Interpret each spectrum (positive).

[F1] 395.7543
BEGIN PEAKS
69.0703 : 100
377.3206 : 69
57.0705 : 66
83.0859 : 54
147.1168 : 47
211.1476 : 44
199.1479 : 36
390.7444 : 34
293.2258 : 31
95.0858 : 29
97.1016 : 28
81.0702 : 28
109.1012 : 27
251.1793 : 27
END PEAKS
Low-mass fragments fit 147.1168 C11H15+, 109.1012 C8H13+, 97.1016 C7H13+, 95.0858 C7H11+, 83.0859 C6H11+, 81.0702 C6H9+, 69.0703 C5H9+, 57.0705 C4H9+. No confident formula. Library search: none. Retention time: 27.3 min.

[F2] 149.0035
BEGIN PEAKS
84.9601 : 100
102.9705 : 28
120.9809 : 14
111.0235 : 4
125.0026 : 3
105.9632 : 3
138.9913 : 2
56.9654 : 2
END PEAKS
Reads as inorganic or metal-containing ion. Retention time: 27.1 min.

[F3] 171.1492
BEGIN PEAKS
171.1490 : 100 C9H19N2O+ precursor
89.0712 : 57 C3H9N2O+
84.9600 : 34
72.0448 : 26 C3H6NO+
102.9704 : 10
83.0859 : 9 C6H11+
69.0704 : 7 C5H9+
120.9806 : 5
55.0548 : 3 C4H7+
143.9966 : 2
125.1325 : 2
97.1016 : 2
110.9568 : 1
111.0807 : 1
END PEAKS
[M+H]+ of C9H18N2O; best candidate, uncertain: 3-Cyclohexyl-1,1-dimethylurea, CN(C)C(=O)NC1CCCCC1. Retention time: 27.5 min.
Structure candidates for C9H18N2O [M+H]+, most likely first: 3-Cyclohexyl-1,1-dimethylurea, CN(C)C(=O)NC1CCCCC1 (0.62) | other (0.38)

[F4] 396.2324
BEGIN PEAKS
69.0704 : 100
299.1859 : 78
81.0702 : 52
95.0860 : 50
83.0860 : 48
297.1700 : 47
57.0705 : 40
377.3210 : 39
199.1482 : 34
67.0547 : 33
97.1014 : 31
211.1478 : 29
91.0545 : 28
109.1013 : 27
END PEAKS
Low-mass fragments fit 109.1013 C8H13+, 97.1014 C7H13+, 95.0860 C7H11+, 91.0545 C7H7+, 83.0860 C6H11+, 81.0702 C6H9+, 69.0704 C5H9+, 67.0547 C5H7+, 57.0705 C4H9+. No confident formula. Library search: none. Retention time: 26.6 min.

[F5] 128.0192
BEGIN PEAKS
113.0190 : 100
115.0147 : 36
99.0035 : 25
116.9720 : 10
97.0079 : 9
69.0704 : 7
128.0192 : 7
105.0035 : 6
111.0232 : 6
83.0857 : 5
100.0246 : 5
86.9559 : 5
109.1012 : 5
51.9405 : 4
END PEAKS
No confident formula. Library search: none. Retention time: 27.8 min.

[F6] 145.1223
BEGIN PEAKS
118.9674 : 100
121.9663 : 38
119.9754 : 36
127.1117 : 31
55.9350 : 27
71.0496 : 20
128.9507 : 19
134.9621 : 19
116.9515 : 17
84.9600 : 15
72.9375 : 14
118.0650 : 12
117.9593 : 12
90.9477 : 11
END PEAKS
C8H17O2+; most likely C8H16O2 as [M+H]+. No structure assigned. Much of the strong signal is not assigned to this ion. Retention time: 28.5 min.

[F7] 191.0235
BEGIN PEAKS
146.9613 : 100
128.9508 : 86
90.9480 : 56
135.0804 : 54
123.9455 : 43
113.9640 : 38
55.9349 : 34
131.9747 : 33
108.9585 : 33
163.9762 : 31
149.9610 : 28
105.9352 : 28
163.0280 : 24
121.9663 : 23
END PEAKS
Reads as inorganic or metal-containing ion. Retention time: 28.2 min.

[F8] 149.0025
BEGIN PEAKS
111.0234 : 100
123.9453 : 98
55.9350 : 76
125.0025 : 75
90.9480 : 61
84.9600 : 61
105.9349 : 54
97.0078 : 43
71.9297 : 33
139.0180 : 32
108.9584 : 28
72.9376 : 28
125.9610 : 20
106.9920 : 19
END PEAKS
Reads as inorganic or metal-containing ion. Retention time: 28.5 min.

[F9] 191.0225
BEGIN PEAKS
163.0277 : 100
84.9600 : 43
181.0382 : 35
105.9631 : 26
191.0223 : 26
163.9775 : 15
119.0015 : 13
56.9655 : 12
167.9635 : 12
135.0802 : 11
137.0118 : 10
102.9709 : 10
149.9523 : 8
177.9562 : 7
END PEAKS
Probably not a sample metabolite as such: calcium adduct ion, CaC5H11O5+. Retention time: 26.7 min.

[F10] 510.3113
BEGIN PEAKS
510.3112 : 100 C33H40N3O2+ precursor
248.1642 : 20 C15H22NO2+
132.0807 : 13 C9H10N+
136.0392 : 4 C7H6NO2+
398.1864 : 3 C25H24N3O2+
249.1678 : 1
END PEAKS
[M+H]+ of C33H39N3O2; best candidate, uncertain: Cyasorb, CCCCCCCCOc1ccc(-c2nc(-c3ccc(C)cc3C)nc(-c3ccc(C)cc3C)n2)c(O)c1. Likely class: Phenol ethers. Retention time: 26.9 min.
Structure candidates for C33H39N3O2 [M+H]+, most likely first: Cyasorb, CCCCCCCCOc1ccc(-c2nc(-c3ccc(C)cc3C)nc(-c3ccc(C)cc3C)n2)c(O)c1 (0.63) | CCCCC(CC)COc1ccc(-c2nc(-c3ccc(C)cc3C)nc(-c3ccc(C)cc3C)n2)c(O)c1 (0.03) | other (0.34)

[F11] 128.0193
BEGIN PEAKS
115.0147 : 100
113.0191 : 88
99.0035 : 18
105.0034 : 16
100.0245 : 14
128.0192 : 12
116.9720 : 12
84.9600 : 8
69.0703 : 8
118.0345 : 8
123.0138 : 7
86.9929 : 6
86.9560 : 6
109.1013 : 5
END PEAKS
Neutral losses: CO to 100.0245. No confident formula. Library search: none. Retention time: 27.1 min.

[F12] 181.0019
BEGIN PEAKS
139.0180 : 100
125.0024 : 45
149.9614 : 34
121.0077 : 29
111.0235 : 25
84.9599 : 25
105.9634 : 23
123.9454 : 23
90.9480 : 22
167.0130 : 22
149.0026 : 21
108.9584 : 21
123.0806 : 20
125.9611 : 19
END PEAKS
Probably not a sample metabolite as such: calcium adduct ion, CaC4H8NO3Na+. Retention time: 28.0 min.

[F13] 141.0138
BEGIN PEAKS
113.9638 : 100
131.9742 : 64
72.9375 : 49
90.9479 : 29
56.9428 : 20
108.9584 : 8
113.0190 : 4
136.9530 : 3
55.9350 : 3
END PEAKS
Reads as inorganic or metal-containing ion. Retention time: 28.8 min.

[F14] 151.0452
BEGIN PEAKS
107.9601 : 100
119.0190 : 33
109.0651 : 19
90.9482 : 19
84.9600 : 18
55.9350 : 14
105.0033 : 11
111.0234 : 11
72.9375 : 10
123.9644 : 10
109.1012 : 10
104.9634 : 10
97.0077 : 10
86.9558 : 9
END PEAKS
Neutral losses: CH4O to 119.0190, C2H6O to 105.0033. No confident formula. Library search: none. Retention time: 27.9 min.

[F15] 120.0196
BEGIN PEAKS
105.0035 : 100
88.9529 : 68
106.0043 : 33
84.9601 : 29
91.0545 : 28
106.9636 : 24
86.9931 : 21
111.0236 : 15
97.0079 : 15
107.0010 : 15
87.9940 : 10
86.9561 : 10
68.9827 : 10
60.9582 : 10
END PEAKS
Neutral losses: CH4O to 87.9940. No confident formula. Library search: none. Retention time: 27.5 min.

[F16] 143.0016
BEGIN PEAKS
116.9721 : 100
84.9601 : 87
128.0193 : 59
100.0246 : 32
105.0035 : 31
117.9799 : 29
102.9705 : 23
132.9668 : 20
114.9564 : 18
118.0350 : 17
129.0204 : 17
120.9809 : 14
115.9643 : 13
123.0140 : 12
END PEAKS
Reads as inorganic or metal-containing ion. Retention time: 26.8 min.

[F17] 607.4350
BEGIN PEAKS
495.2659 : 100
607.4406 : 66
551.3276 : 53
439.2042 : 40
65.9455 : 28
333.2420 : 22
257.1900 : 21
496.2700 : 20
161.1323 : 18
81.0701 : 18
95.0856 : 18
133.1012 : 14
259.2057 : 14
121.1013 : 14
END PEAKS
Low-mass fragments fit 161.1323 C12H17+, 133.1012 C10H13+, 121.1013 C9H13+, 95.0856 C7H11+, 81.0701 C6H9+. No confident formula. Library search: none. Retention time: 26.6 min.

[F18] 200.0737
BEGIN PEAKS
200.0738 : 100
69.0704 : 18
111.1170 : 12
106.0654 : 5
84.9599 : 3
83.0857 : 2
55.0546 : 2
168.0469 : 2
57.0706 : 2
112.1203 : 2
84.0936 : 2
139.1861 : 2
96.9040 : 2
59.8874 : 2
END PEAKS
Neutral losses: CH4O to 168.0469. Low-mass fragments fit 106.0654 C7H8N+, 83.0857 C6H11+, 69.0704 C5H9+, 57.0706 C4H9+, 55.0546 C4H7+. No confident formula. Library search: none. Retention time: 27.8 min.

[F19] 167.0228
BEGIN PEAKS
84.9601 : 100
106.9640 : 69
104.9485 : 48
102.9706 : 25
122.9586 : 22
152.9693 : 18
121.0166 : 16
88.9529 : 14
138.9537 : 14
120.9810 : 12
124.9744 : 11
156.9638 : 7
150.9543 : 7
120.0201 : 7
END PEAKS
Reads as inorganic or metal-containing ion. Retention time: 26.9 min.

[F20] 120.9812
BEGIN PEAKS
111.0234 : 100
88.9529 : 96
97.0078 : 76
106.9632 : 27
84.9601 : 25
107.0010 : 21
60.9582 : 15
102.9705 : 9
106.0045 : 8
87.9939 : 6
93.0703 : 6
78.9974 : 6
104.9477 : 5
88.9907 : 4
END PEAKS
Neutral losses: 2 H2O to 84.9601. No confident formula. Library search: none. Retention time: 27.8 min.

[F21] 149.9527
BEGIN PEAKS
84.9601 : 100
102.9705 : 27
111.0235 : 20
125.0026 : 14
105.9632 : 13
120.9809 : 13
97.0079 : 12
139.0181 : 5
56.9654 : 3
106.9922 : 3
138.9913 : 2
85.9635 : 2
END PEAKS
Reads as inorganic or metal-containing ion. Retention time: 27.7 min.

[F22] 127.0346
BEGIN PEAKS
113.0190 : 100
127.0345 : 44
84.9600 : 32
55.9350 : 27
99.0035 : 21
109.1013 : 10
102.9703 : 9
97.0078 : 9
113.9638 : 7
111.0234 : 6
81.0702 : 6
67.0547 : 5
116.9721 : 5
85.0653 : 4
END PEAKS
Neutral losses: C2H4 to 99.0035. Low-mass fragments fit 67.0547 C5H7+. No confident formula. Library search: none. Retention time: 28.2 min.

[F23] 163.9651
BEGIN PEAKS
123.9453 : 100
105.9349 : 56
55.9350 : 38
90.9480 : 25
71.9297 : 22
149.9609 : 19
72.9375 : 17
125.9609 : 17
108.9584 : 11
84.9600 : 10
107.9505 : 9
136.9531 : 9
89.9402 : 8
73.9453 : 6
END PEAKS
Reads as inorganic or metal-containing ion. Retention time: 28.0 min.

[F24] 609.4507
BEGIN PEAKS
609.4509 : 100 C39H61O5+ precursor
333.2423 : 62 C21H33O3+
161.1323 : 46 C12H17+
259.2049 : 38
241.1953 : 35 C18H25+
95.0858 : 30 C7H11+
175.1481 : 28 C13H19+
81.0702 : 25 C6H9+
67.0547 : 24 C5H7+
159.1166 : 24 C12H15+
121.1013 : 24 C9H13+
133.1011 : 23 C10H13+
147.1167 : 23 C11H15+
119.0855 : 21 C9H11+
END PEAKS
Best ion formula, uncertain: C39H61O5+. Retention time: 27.1 min.

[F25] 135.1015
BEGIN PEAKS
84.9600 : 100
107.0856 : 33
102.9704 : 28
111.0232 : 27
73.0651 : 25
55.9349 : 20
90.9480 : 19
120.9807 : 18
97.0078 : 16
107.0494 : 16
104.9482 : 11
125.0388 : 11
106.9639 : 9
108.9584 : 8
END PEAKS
C6H15O3+; most likely C6H14O3 as [M+H]+. No structure assigned. Much of the strong signal is not assigned to this ion. Retention time: 28.6 min.

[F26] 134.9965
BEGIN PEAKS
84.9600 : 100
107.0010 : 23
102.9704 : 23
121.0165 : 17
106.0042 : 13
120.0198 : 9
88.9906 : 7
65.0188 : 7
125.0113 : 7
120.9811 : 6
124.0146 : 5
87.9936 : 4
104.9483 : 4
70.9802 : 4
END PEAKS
Reads as metal adduct ion. Retention time: 27.1 min.

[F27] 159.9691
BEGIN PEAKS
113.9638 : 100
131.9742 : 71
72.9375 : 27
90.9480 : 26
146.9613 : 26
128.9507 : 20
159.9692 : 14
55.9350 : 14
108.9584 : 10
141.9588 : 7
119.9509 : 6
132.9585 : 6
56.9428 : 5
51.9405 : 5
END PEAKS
Reads as inorganic or metal-containing ion. Retention time: 28.4 min.

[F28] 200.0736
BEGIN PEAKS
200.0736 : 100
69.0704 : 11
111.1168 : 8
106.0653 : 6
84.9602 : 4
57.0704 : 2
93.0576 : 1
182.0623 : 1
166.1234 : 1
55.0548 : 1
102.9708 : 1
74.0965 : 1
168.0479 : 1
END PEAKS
Low-mass fragments fit 106.0653 C7H8N+, 74.0965 C4H12N+, 69.0704 C5H9+, 57.0704 C4H9+, 55.0548 C4H7+. No confident formula. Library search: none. Retention time: 26.6 min.

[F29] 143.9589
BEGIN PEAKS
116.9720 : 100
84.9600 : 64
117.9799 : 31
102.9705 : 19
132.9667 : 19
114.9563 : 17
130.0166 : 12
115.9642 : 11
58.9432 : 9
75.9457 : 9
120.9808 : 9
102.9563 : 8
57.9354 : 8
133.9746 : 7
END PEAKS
Reads as inorganic or metal-containing ion. Retention time: 26.6 min.

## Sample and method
Sample origin: Pavona decussata
Mass spectrometer: ThermoTM Q-ExactiveTM mass spectrometer
Study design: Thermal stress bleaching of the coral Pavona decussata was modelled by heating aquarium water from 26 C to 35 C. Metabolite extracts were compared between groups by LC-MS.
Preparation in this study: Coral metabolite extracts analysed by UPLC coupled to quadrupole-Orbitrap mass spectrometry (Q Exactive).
Material: coral
Data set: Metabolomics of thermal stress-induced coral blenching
